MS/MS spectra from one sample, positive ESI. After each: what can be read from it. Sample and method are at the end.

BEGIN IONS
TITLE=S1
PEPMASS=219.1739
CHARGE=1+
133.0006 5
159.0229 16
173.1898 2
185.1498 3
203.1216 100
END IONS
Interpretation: Tentative composition C15H23O+. A better scan would help confirm this. Some main peaks are unassigned, so the spectrum may be mixed. RT 865 s.

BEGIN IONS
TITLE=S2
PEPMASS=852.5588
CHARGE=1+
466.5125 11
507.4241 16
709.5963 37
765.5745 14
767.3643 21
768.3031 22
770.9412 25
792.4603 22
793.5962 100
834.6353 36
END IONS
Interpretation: Tentative composition C43H83NO13P+. This ion alone may not settle the call. RT 922 s.

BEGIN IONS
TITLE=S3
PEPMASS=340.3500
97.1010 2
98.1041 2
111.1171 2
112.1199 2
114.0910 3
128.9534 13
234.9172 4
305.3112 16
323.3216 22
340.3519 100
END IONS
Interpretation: Fragments with one fitting formula: 114.0910 C6H12NO+, 111.1171 C8H15+, 97.1010 C7H13+. No confident formula. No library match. RT 847 s.

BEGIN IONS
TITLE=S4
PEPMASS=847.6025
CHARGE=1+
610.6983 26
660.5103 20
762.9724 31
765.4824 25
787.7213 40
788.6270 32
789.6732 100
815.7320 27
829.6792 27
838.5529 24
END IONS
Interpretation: Tentative composition C48H83N2O10+. A better scan would help confirm this. Some main peaks are unassigned, so the spectrum may be mixed. RT 947 s.

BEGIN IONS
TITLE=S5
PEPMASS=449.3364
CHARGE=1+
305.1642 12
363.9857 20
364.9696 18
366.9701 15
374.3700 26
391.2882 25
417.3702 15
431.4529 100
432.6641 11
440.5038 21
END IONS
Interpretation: Tentative composition C26H45N2O4+. A better scan would help confirm this. Some main peaks are unassigned, so the spectrum may be mixed. RT 898 s.

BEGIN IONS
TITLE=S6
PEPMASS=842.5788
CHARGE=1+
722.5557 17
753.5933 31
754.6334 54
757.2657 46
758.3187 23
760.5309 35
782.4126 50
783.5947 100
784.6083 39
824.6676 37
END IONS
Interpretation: Tentative composition C50H76N5O6+. This ion alone may not settle the call. Some main peaks are unassigned, so the spectrum may be mixed. RT 884 s.

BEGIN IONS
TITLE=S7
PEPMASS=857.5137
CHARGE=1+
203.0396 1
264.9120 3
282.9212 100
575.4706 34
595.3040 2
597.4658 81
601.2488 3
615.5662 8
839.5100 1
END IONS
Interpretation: Tentative composition C43H79NaO13P+. A better scan would help confirm this. RT 919 s.

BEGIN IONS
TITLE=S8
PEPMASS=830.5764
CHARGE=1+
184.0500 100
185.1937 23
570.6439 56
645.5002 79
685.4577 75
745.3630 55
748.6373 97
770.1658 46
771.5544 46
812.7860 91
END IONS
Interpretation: Tentative composition C48H80NO10+. This ion alone may not settle the call. Some main peaks are unassigned, so the spectrum may be mixed. RT 948 s.

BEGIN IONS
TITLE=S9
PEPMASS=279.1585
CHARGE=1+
149.0232 100 C8H5O3+ loss of C8H18O
150.9720 1
220.9724 2
262.1812 3
266.3023 2
END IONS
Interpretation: C16H23O4+; most likely C16H22O4 as [M+H]+. No structure assigned. RT 874 s.
Chance of each structure for C16H22O4 [M+H]+: Dibutyl phthalate, CCCCOC(=O)c1ccccc1C(=O)OCCCC 29%; Diisobutyl phthalate, CC(C)COC(=O)c1ccccc1C(=O)OCC(C)C 8%; Octyl hydrogen phthalate, CCCCCCCCOC(=O)c1ccccc1C(=O)O 6%; none of these 57%

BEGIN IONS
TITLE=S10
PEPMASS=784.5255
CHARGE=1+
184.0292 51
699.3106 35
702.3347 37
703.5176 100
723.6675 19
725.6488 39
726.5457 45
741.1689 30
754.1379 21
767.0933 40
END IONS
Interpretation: Tentative composition C46H75NO7P+. A better scan would help confirm this. Some main peaks are unassigned, so the spectrum may be mixed. RT 870 s.

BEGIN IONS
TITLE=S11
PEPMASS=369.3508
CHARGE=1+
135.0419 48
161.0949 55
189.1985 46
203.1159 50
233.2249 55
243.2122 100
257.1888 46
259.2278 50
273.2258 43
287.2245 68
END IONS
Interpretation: Composition C27H45+; not identified further. A better scan would help confirm this. Some main peaks are unassigned, so the spectrum may be mixed. RT 828 s.

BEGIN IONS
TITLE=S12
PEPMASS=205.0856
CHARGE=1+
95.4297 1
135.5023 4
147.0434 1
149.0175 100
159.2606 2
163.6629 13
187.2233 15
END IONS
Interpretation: Tentative composition C12H13O3+. A better scan would help confirm this. Some main peaks are unassigned, so the spectrum may be mixed. RT 949 s.

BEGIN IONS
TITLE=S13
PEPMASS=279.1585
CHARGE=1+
95.0851 3
130.0428 2
149.0233 100 C8H5O3+ loss of C8H18O
200.0911 1
220.9733 3
237.7899 2
262.1812 3
END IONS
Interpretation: C16H23O4+; most likely C16H22O4 as [M+H]+. No structure assigned. RT 841 s.
Chance of each structure for C16H22O4 [M+H]+: Dibutyl phthalate, CCCCOC(=O)c1ccccc1C(=O)OCCCC 30%; Diisobutyl phthalate, CC(C)COC(=O)c1ccccc1C(=O)OCC(C)C 11%; MEHP, CCCCC(CC)COC(=O)c1ccccc1C(=O)O 7%; Octyl hydrogen phthalate, CCCCCCCCOC(=O)c1ccccc1C(=O)O 5%; none of these 47%

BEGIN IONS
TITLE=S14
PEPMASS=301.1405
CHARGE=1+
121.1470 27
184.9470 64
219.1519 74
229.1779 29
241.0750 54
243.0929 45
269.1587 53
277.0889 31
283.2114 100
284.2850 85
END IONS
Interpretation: Composition C16H22NaO4+; not identified further. This ion alone may not settle the call. Some main peaks are unassigned, so the spectrum may be mixed. RT 827 s.

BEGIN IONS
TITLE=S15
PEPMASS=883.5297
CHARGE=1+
264.9799 2
282.9489 94 C6H4O11P+
441.3289 1
601.5106 42
621.3271 2
623.5186 100 C45H67O+
641.5938 8
END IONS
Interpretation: Likely the lipid PI 38:6 (C47H79O13P, [M+H]+). A better scan would help confirm this. RT 935 s.

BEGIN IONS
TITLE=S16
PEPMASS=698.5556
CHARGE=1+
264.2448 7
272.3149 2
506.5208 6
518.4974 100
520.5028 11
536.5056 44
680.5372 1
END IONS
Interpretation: Composition C40H76NO8+; not identified further. A better scan would help confirm this. RT 833 s.

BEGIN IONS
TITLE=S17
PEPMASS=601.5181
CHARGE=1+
95.0853 46 C7H11+
97.1009 14 C7H13+
109.1010 29 C8H13+
121.1011 22 C9H13+
123.1167 18 C9H15+
135.1168 21 C10H15+
149.1325 13 C11H17+
263.2368 16 C18H31O+
265.2527 20 C18H33O+
601.5186 100 C39H69O4+ precursor
END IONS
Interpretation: C39H69O4+; most likely C39H70O5 as [M+H-H2O]+. No structure assigned. RT 927 s.

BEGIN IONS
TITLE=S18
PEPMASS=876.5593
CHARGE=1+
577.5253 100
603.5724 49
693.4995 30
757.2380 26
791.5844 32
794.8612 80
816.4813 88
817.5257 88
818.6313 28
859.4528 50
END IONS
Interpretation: Tentative composition C50H79NNaO10+. This ion alone may not settle the call. RT 910 s.

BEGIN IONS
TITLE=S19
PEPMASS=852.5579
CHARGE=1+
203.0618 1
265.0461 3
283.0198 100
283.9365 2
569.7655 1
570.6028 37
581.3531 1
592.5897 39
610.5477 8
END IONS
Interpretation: Tentative composition C48H79NNaO10+. This ion alone may not settle the call. RT 944 s.

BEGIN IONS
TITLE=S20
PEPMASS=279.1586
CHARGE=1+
95.0852 2
149.0231 100 C8H5O3+ loss of C8H18O
162.0352 2
262.1781 3
END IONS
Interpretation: [M+H]+ of C16H22O4; a weak lead is Dibutyl phthalate, CCCCOC(=O)c1ccccc1C(=O)OCCCC or something close to it. Class: Benzene and substituted derivatives. RT 905 s.
Chance of each structure for C16H22O4 [M+H]+: Dibutyl phthalate, CCCCOC(=O)c1ccccc1C(=O)OCCCC 52%; Diisobutyl phthalate, CC(C)COC(=O)c1ccccc1C(=O)OCC(C)C 7%; MEHP, CCCCC(CC)COC(=O)c1ccccc1C(=O)O 5%; none of these 36%

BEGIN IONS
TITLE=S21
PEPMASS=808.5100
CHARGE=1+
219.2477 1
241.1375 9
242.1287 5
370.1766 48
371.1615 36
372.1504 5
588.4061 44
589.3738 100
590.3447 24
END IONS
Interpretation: Tentative composition C48H69N3NaO6+. What was isolated is the M+2 isotope of that ion. RT 869 s.

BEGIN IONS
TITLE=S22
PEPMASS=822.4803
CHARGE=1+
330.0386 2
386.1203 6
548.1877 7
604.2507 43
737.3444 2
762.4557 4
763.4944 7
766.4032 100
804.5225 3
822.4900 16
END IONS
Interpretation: Tentative composition C46H74KNO7P+. This ion alone may not settle the call. Some main peaks are unassigned, so the spectrum may be mixed. RT 866 s.

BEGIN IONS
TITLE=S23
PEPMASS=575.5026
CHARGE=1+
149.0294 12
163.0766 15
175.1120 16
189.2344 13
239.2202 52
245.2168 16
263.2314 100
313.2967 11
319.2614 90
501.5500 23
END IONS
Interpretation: Tentative composition C37H67O4+. RT 923 s.

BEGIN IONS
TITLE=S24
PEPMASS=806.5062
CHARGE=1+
219.2503 1
241.1177 9 C11H17N2O4+
370.1500 57 C18H23N2NaO5+•
371.1612 4
588.3380 100 C33H47N3NaO5+
589.3218 12
END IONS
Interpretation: C48H69N3NaO6+; most likely C48H69N3O6 as [M+Na]+. No structure assigned. A better scan would help confirm this. RT 864 s.
Chance of each structure for C48H69N3O6 [M+Na]+: Irganox 3114, CC(C)(C)c1cc(Cn2c(=O)n(Cc3cc(C(C)(C)C)c(O)c(C(C)(C)C)c3)c(=O)n(Cc3cc(C(C)(C)C)c(O)c(C(C)(C)C)c3)c2=O)cc(C(C)(C)C)c1O 30%; none of these 70%

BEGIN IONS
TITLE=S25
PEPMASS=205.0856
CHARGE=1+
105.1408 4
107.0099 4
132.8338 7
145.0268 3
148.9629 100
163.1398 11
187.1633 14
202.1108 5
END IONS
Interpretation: Composition C12H13O3+; not identified further. A better scan would help confirm this. Some main peaks are unassigned, so the spectrum may be mixed. RT 847 s.

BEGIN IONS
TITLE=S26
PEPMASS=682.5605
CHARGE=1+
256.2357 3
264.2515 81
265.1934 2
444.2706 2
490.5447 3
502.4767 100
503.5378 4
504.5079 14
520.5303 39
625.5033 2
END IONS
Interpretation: Composition C40H76NO7+; not identified further. A better scan would help confirm this. RT 859 s.

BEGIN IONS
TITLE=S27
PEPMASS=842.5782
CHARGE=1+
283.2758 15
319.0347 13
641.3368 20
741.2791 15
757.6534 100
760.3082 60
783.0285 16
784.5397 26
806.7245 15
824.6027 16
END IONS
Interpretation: Tentative composition C50H76N5O6+. This ion alone may not settle the call. Some main peaks are unassigned, so the spectrum may be mixed. RT 861 s.

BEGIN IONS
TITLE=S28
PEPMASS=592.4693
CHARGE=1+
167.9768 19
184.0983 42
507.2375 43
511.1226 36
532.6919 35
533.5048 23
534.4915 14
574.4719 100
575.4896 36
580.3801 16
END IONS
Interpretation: Composition C32H67NO6P+; not identified further. A better scan would help confirm this. RT 887 s.

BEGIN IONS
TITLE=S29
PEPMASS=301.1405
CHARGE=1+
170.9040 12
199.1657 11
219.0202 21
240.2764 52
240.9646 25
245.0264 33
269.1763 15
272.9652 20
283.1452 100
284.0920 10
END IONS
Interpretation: Tentative composition C16H22NaO4+. A better scan would help confirm this. Some main peaks are unassigned, so the spectrum may be mixed. RT 853 s.

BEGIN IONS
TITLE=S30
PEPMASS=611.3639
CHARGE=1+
443.1766 14 C28H28O3P+ loss of C12H24
499.2394 100 C32H36O3P+ loss of C8H16
555.3019 20 C36H44O3P+ loss of C4H8
611.3651 1 C40H52O3P+ precursor
END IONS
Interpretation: Tentative composition C40H52O3P+. RT 957 s.
Chance of each structure for C40H51O3P [M+H]+: CC(C)(C)c1ccc(OP(Oc2ccc(-c3ccccc3)cc2)Oc2ccc(C(C)(C)C)cc2C(C)(C)C)c(C(C)(C)C)c1 (in silico) 10%; none of these 90%

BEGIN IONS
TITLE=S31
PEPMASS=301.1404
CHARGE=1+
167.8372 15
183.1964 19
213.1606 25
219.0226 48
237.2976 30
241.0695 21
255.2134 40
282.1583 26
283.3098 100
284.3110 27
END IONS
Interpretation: Composition C16H22NaO4+; not identified further. This ion alone may not settle the call. Some main peaks are unassigned, so the spectrum may be mixed. RT 893 s.

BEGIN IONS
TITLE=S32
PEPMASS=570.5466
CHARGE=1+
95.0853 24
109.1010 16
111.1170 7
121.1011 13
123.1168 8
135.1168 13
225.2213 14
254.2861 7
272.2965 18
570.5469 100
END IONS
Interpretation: Fragments with one fitting formula: 135.1168 C10H15+, 123.1168 C9H15+, 121.1011 C9H13+, 111.1170 C8H15+, 109.1010 C8H13+, 95.0853 C7H11+. No confident formula. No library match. RT 943 s.

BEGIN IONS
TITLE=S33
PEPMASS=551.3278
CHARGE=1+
327.0777 3
383.1406 29 C22H24O4P+ loss of C12H24
439.2030 100 C26H32O4P+ loss of C8H16
495.2659 17 C30H40O4P+ loss of C4H8
END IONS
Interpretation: Tentatively bis(2,4-ditert-butylphenyl) phenyl phosphate, CC(C)(C)c1ccc(OP(=O)(Oc2ccccc2)Oc2ccc(C(C)(C)C)cc2C(C)(C)C)c(C(C)(C)C)c1 (C34H47O4P, [M+H]+). RT 916 s.
Chance of each structure for C34H47O4P [M+H]+: bis(2,4-ditert-butylphenyl) phenyl phosphate, CC(C)(C)c1ccc(OP(=O)(Oc2ccccc2)Oc2ccc(C(C)(C)C)cc2C(C)(C)C)c(C(C)(C)C)c1 55%; none of these 45%

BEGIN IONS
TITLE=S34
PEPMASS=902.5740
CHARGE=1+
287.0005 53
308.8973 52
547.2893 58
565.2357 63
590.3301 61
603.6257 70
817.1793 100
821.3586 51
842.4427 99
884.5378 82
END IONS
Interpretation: Composition C47H85NO13P+; not identified further. This ion alone may not settle the call. RT 926 s.

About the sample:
Species: Homo sapiens
Instrument: LTQ Velos ETD
Study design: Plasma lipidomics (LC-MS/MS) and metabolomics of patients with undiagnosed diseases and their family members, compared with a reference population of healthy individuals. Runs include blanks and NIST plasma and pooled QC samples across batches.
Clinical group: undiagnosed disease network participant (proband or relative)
Material: blood plasma
Method: LC-MS/MS lipidomics, positive mode
Title: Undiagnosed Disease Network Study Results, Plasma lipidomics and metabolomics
